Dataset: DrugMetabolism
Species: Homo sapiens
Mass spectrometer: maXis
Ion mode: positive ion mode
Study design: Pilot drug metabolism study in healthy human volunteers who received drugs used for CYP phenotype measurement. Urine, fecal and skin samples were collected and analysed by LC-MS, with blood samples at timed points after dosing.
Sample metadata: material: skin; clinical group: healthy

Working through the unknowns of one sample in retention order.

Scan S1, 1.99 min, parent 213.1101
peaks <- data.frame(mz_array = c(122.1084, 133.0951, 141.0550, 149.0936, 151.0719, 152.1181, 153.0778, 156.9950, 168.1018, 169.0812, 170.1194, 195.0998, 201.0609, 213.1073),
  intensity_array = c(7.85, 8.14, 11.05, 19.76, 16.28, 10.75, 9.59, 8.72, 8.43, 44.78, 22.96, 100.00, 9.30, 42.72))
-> Ion formula C11H17O4+; adduct and structure open. A better scan would help confirm this.
Peak assignments: 195.0998: C11H15O3+ (H2O lost) | 141.0550: C7H9O3+ (C4H8O lost)

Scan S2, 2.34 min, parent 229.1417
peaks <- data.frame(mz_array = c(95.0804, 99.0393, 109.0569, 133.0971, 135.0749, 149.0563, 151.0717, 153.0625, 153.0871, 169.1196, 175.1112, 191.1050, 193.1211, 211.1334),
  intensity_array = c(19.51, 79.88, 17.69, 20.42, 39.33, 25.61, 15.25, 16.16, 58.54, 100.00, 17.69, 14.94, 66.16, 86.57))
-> Ion formula probably C12H21O4+. Another ion of the same compound would help confirm this. Some main peaks are unassigned, so the spectrum may be mixed.

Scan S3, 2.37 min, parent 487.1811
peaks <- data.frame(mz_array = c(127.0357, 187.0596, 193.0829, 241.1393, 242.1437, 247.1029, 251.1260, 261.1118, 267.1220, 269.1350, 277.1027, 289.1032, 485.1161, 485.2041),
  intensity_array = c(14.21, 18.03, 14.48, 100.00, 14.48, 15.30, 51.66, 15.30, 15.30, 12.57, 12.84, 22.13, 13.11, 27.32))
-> Ion formula probably C22H31O12+. A better scan would help confirm this. Some main peaks are unassigned, so the spectrum may be mixed.
